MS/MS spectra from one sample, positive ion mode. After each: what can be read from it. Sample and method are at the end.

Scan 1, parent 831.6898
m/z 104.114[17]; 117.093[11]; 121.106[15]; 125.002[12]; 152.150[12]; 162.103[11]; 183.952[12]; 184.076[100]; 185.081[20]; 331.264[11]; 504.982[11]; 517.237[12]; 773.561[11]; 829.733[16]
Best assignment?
Ion formula probably C47H96N2O7P+. This scan alone may not settle the call. Observed at 10.3 min.

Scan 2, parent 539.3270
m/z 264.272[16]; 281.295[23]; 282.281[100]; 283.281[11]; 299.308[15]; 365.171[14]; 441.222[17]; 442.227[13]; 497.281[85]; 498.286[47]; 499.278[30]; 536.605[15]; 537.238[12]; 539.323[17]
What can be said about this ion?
Ion formula probably C31H49NaO4P+. Another ion of the same compound would help confirm this. Some main peaks are unassigned, so the spectrum may be mixed. Observed at 10.3 min.

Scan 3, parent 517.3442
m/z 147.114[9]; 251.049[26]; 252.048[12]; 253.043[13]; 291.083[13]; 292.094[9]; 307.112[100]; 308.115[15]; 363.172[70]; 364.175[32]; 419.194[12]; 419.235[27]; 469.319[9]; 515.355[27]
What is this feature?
The ion is C31H50O4P+. This scan alone may not settle the call. Observed at 10.3 min.

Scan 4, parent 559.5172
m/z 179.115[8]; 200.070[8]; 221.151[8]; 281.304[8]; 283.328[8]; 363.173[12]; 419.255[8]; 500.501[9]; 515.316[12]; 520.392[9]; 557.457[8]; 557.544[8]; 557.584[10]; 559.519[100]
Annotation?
Ion formula probably C34H68N2NaO2+. Another ion of the same compound would help confirm this. Observed at 10.4 min.

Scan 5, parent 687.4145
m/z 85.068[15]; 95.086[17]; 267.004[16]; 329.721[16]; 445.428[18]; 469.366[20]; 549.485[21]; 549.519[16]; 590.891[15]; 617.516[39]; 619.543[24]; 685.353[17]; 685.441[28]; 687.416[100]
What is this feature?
Fragments with one fitting formula: 95.086 C7H11+. No formula scored well. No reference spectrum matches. Observed at 10.7 min.

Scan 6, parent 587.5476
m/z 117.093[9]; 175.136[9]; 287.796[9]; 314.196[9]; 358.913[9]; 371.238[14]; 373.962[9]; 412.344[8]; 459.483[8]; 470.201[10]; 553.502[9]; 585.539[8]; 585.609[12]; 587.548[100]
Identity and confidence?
Ion formula probably C36H72N2NaO2+. Another ion of the same compound would help confirm this. Observed at 10.8 min.

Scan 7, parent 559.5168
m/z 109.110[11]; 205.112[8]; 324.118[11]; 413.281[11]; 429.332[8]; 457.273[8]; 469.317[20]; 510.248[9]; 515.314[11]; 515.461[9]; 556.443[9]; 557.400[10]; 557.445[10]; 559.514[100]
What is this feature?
Ion formula probably C34H68N2NaO2+. Another ion of the same compound would help confirm this. Observed at 11.0 min.

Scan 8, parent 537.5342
m/z 137.080[6]; 163.155[7]; 240.056[5]; 275.872[6]; 281.298[27]; 282.280[100] = C18H36NO+; 283.283[25]; 284.287[9]; 299.308[24] = C18H39N2O+; 300.309[7]; 336.797[6]; 371.180[6]; 494.405[6]; 497.251[7]
Annotation?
Ion formula probably C34H69N2O2+. Observed at 11.0 min.
Possible structures for C34H68N2O2 [M+H]+ (probability): N-[2-(hexadecanoylamino)ethyl]hexadecanamide, CCCCCCCCCCCCCCCC(=O)NCCNC(=O)CCCCCCCCCCCCCCC: 0.29; not listed: 0.71

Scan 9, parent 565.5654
m/z 237.242[6]; 252.271[11]; 264.269[100] = C18H34N+; 265.273[11]; 266.275[6]; 281.299[9]; 282.281[61] = C18H36NO+; 283.286[7]; 299.310[10]; 300.310[7]; 309.331[7]; 310.310[36] = C20H40NO+; 311.313[17]; 327.335[8] = C20H43N2O+
Best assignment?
Tentatively N-[2-(hexadecanoylamino)ethyl]octadecanamide, CCCCCCCCCCCCCCCCCC(=O)NCCNC(=O)CCCCCCCCCCCCCCC or a related isomer (C36H72N2O2, [M+H]+). This scan alone may not settle the call. Observed at 11.0 min.
Possible structures for C36H72N2O2 [M+H]+ (probability): N-[2-(hexadecanoylamino)ethyl]octadecanamide, CCCCCCCCCCCCCCCCCC(=O)NCCNC(=O)CCCCCCCCCCCCCCC: 0.60; not listed: 0.40

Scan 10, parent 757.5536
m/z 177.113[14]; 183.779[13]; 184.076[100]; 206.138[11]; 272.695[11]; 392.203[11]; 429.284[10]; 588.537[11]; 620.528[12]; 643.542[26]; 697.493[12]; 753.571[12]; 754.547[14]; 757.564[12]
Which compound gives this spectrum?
Ion formula probably C42H79NO8P+. What was isolated is the M+1 isotope of that ion. Observed at 11.1 min.

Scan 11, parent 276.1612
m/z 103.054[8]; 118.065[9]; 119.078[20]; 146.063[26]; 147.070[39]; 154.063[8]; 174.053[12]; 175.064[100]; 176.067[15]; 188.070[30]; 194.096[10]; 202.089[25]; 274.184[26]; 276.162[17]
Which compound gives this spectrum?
Ion C16H22NO3+, likely [M+H]+ of C16H21NO3; structure open. Some main peaks are unassigned, so the spectrum may be mixed. Observed at 11.2 min.

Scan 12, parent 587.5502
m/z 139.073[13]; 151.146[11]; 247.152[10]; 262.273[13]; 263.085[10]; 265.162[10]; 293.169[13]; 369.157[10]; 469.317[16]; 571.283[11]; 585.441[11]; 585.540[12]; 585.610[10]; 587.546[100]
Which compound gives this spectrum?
Ion formula probably C36H72N2NaO2+. Another ion of the same compound would help confirm this. Observed at 11.3 min.

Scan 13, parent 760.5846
m/z 101.062[7]; 146.986[6] = C4H4O4P+; 150.107[6]; 153.075[6] = C5H13O5+; 156.150[6]; 184.075[100]; 185.075[15]; 229.142[8] = C12H21O4+; 295.228[6] = C18H31O3+; 314.220[6]; 527.467[6] = C32H63O5+; 661.617[8]; 758.491[7]; 760.575[17]
What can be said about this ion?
Probably PC 34:1, C42H82NO8P, as [M+H]+. Observed at 11.5 min.

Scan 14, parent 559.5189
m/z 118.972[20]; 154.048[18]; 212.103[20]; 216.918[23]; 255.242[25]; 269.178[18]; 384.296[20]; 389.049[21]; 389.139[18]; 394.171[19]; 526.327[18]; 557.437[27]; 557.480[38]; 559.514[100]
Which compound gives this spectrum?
Ion formula probably C34H68N2NaO2+. Another ion of the same compound would help confirm this. Some main peaks are unassigned, so the spectrum may be mixed. Observed at 11.5 min.

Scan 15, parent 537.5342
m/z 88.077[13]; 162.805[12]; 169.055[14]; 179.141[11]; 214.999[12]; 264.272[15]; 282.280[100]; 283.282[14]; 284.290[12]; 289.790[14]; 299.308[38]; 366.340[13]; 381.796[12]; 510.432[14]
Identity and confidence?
Ion C34H69N2O2+, likely [M+H]+ of C34H68N2O2; structure open. Observed at 11.6 min.

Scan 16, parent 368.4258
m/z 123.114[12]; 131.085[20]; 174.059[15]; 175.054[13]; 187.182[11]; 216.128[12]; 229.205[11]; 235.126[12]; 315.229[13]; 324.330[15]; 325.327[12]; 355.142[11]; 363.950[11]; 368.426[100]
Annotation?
Ion formula probably C25H54N+. Some main peaks are unassigned, so the spectrum may be mixed. Observed at 12.1 min.

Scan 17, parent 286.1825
m/z 87.043[12] = C4H7O2+; 130.065[21] = C9H8N+; 146.061[37] = C9H8NO+; 162.063[17]; 174.054[34] = C10H8NO2+; 175.064[100]; 176.069[23]; 186.056[97] = C11H8NO2+; 187.064[23]; 188.074[45]; 189.078[20]; 202.086[18] = C12H12NO2+ (loss of C6H12); 210.107[13]; 286.181[21] = precursor
Best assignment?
Ion C18H24NO2+, likely [M+H]+ of C18H23NO2; structure open. Class: Quinolines and derivatives. Observed at 12.2 min.
Possible structures for C18H23NO2 [M+H]+ (probability): 1-hydroxy-2-(non-1-en-1-yl)quinolin-4-one, CCCCCCCC=Cc1cc(=O)c2ccccc2n1O: 0.30; CCCCCCCC=Cc1[nH]c2ccccc2c(=O)c1O (in silico): 0.12; not listed: 0.58

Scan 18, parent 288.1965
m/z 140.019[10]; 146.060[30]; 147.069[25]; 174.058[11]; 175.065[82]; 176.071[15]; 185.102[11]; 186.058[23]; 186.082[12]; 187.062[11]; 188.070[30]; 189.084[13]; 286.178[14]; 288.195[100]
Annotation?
The ion is C18H26NO2+. Observed at 12.5 min.

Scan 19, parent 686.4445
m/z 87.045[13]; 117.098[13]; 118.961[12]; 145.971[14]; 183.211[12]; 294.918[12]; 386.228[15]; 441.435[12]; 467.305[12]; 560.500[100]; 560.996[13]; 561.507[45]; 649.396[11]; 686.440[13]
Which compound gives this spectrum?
Fragments with one fitting formula: 87.045 C4H7O2+. No formula scored well. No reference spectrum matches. Observed at 12.6 min.

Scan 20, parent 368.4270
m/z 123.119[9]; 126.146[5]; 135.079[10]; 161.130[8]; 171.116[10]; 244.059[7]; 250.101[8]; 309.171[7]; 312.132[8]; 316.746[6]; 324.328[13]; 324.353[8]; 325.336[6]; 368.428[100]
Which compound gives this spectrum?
Ion formula probably C25H54N+. This scan alone may not settle the call. Observed at 12.6 min.

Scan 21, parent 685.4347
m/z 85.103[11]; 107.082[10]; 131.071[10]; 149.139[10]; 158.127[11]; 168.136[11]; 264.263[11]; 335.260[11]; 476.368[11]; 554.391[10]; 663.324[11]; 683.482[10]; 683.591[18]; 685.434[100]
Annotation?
The ion is C42H63NaO4P+. Another ion of the same compound would help confirm this. Observed at 12.8 min.

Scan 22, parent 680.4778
m/z 383.147[16]; 439.205[12] = C26H32O4P+; 495.267[40] = C30H40O4P+; 496.273[34]; 497.302[14]; 537.398[14]; 551.327[87] = C34H48O4P+; 552.331[27]; 607.389[100] = C38H56O4P+ (loss of C4H11N); 608.395[44]; 663.448[48]; 664.461[43]; 677.405[38]; 678.410[16]
Which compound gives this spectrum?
Likely Tris(2,4-di-tert-butylphenyl)phosphate, CC(C)(C)c1ccc(OP(=O)(Oc2ccc(C(C)(C)C)cc2C(C)(C)C)Oc2ccc(C(C)(C)C)cc2C(C)(C)C)c(C(C)(C)C)c1 (C42H63O4P, [M+NH4]+). Class: Organic phosphoric acids and derivatives. Observed at 12.8 min.
Possible structures for C42H63O4P [M+NH4]+ (probability): Tris(2,4-di-tert-butylphenyl)phosphate, CC(C)(C)c1ccc(OP(=O)(Oc2ccc(C(C)(C)C)cc2C(C)(C)C)Oc2ccc(C(C)(C)C)cc2C(C)(C)C)c(C(C)(C)C)c1: 0.79; not listed: 0.21

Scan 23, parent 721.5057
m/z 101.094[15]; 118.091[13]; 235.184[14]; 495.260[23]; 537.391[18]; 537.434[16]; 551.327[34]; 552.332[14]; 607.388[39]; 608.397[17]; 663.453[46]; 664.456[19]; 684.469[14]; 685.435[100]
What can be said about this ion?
Ion formula probably C44H70N2O4P+. Another ion of the same compound would help confirm this. Observed at 12.9 min.

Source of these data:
Study organism: Homo sapiens
Mass spectrometer: maXis
Preparation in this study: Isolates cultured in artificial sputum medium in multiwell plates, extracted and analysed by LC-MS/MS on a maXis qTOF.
Material: culture
Medium: artificial sputum medium
Title: CF Strains ASM Media
